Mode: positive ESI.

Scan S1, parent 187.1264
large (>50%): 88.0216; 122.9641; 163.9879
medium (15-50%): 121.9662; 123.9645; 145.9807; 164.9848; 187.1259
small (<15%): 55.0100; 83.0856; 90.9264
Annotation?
Best ion formula, uncertain: C9H19N2S+. The call may need more than this one scan. Some main peaks are unassigned, so the spectrum may be mixed. It comes off at 7.8 min.

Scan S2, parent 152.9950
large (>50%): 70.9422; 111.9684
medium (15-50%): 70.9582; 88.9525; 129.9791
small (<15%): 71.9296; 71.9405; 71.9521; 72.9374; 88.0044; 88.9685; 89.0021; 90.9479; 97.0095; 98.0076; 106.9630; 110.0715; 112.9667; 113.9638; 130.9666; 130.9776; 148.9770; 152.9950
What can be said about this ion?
Likely inorganic or metal-containing ion. It comes off at 7.8 min.

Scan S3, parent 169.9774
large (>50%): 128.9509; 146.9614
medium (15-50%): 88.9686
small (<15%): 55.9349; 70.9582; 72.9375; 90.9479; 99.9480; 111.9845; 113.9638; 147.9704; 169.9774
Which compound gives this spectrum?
Likely inorganic or metal-containing ion. It comes off at 7.8 min.

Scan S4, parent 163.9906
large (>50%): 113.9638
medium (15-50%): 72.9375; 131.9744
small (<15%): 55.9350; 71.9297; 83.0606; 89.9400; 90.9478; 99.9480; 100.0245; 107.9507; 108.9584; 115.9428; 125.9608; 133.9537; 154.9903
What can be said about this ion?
Likely inorganic or metal-containing ion. It comes off at 7.9 min.

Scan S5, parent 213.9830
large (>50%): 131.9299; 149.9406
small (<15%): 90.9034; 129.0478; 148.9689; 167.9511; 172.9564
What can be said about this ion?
Likely inorganic or metal-containing ion. It comes off at 7.9 min.

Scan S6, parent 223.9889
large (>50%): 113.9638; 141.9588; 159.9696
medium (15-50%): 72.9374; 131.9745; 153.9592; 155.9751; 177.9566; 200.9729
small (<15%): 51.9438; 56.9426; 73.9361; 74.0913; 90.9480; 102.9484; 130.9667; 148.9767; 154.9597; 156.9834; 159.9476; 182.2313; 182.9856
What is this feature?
Likely inorganic or metal-containing ion. It comes off at 7.9 min.

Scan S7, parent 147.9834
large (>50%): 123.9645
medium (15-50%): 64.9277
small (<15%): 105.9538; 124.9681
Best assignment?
Likely inorganic or metal-containing ion. It comes off at 7.9 min.

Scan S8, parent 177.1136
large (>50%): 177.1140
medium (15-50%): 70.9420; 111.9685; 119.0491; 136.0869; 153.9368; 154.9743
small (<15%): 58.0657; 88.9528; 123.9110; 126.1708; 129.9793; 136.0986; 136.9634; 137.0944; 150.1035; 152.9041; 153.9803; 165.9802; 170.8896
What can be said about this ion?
The ion is C9H13N4+. A better scan would help confirm this. It comes off at 7.9 min.

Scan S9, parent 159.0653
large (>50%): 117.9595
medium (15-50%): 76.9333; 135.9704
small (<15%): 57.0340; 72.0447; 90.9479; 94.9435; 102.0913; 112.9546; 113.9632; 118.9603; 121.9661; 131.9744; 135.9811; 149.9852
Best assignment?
Likely inorganic or metal-containing ion. It comes off at 7.9 min.

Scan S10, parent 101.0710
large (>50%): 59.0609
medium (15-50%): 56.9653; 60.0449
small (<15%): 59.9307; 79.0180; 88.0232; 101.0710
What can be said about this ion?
Best ion formula, uncertain: C4H9N2O+. It comes off at 8.0 min.
Peak assignments: m/z 59.0609 C2H7N2+ (loss of C2H2O) | m/z 60.0449 C2H6NO+ (loss of C2H3N) | m/z 101.0710 C4H9N2O+ (precursor)

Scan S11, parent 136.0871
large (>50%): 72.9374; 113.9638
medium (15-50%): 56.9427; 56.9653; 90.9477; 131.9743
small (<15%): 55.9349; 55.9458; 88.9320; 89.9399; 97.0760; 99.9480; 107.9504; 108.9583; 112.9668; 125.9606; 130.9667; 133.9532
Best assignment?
Best ion formula, uncertain: C7H10N3+. Some main peaks are unassigned, so the spectrum may be mixed. It comes off at 8.0 min.

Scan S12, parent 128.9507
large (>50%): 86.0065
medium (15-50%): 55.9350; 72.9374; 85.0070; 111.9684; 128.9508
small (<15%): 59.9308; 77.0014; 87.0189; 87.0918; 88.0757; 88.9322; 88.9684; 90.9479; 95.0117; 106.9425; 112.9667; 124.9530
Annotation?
Likely inorganic or metal-containing ion. It comes off at 8.0 min.

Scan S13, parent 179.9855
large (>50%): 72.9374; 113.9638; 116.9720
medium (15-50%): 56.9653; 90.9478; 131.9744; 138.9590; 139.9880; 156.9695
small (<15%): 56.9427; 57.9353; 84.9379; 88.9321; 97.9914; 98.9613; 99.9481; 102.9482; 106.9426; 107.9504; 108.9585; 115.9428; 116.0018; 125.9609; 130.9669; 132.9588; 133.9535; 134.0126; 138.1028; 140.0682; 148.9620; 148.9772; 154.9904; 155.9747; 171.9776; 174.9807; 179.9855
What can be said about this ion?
Likely iron adduct ion: FeC5H6N3O+. It comes off at 8.0 min.

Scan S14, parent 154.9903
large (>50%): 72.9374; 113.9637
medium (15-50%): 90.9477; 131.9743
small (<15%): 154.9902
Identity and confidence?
Likely inorganic or metal-containing ion. It comes off at 8.0 min.

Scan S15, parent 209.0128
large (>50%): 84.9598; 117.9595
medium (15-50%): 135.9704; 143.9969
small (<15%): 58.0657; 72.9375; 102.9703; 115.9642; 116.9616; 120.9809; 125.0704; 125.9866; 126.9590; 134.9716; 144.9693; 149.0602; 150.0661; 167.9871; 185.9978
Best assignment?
Likely inorganic or metal-containing ion. It comes off at 8.0 min.

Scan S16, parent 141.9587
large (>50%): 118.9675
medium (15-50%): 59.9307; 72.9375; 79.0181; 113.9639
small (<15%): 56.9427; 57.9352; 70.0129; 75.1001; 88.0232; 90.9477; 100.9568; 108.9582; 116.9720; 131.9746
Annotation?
Likely inorganic or metal-containing ion. It comes off at 8.0 min.

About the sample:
MS platform: Q Exactive
Preparation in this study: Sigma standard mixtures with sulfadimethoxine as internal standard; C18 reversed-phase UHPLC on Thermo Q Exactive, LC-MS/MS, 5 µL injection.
Sample: material: Sigma chemical standard mixture; method: C18 reversed-phase UHPLC, Q Exactive, LC-MS/MS; run type: standard
Project: ONR - Primary - Standards
Tags: metabolomics, ONR, SEED, Standards
